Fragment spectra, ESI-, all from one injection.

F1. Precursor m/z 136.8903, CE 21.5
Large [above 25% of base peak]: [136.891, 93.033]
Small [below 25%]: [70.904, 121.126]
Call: Likely inorganic or metal-containing ion. This scan alone may not settle the call. The spectrum may be mixed. Retention 552 s.

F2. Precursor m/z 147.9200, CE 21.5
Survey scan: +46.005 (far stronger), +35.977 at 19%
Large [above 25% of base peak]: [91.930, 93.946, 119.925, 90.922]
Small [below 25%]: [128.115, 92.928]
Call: Likely inorganic or metal-containing ion. Retention 551 s.

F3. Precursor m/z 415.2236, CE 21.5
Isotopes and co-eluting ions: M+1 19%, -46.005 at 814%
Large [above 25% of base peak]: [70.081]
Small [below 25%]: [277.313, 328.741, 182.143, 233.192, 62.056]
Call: Ion formula probably C23H31N2O5-. This ion alone may not settle the call. Much of the strong signal is not assigned to this ion. Retention 552 s.

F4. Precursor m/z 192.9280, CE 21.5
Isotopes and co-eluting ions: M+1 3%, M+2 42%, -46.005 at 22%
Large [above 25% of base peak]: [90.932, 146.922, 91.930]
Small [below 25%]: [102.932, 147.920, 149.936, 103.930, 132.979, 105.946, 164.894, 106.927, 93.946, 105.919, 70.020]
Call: Likely inorganic or metal-containing ion. Retention 553 s.

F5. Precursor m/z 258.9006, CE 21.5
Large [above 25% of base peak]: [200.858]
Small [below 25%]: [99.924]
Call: Likely inorganic or metal-containing ion. This scan alone may not settle the call. Retention 553 s.

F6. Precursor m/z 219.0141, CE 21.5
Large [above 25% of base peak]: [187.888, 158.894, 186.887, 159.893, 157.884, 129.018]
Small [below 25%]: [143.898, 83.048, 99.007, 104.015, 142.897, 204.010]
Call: Likely inorganic or metal-containing ion. Retention 554 s.

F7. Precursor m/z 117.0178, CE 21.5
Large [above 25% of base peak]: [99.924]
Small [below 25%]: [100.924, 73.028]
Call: Likely inorganic or metal-containing ion. The spectrum may be mixed. Retention 553 s.

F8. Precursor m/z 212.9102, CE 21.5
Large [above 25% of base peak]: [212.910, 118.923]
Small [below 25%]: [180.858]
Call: Likely inorganic or metal-containing ion. Retention 554 s.

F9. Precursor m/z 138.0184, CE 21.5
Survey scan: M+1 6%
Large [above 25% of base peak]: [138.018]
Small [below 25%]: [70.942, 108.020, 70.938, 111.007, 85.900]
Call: Likely inorganic or metal-containing ion. This scan alone may not settle the call. Retention 551 s.

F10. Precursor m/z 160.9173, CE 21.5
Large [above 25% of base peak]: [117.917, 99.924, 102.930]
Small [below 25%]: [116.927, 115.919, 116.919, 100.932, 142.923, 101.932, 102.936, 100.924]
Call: Likely inorganic or metal-containing ion. The spectrum may be mixed. Retention 553 s.

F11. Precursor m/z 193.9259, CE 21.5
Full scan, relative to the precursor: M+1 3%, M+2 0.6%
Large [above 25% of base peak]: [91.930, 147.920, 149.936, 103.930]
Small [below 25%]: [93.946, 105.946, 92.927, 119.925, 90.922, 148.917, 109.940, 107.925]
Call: Likely inorganic or metal-containing ion. Retention 553 s.

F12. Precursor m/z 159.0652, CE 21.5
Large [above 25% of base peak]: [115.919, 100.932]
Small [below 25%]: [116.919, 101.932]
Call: Likely inorganic or metal-containing ion. The spectrum may be mixed. Retention 552 s.

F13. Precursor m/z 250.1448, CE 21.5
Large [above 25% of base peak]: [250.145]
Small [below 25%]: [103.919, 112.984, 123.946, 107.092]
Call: Likely inorganic or metal-containing ion. This scan alone may not settle the call. Retention 552 s.

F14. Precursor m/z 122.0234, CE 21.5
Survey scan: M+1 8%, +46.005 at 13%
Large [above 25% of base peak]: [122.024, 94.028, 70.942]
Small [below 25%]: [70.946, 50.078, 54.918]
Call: Likely inorganic or metal-containing ion. This scan alone may not settle the call. Retention 553 s.

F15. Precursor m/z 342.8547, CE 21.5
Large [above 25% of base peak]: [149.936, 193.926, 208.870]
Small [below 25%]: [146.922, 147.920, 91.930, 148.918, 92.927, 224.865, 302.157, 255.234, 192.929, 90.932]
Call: Likely inorganic or metal-containing ion. Retention 553 s.

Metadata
Sample origin: Solanum lycopersicum
Instrument: Thermo Q Exactive Plus Orbitrap
Extract: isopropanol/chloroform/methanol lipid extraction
Material: roots
Strain: Moneymaker
Treatment: hypoxia (48 h waterlogging)
Method: C30 reversed phase, negative mode
Sample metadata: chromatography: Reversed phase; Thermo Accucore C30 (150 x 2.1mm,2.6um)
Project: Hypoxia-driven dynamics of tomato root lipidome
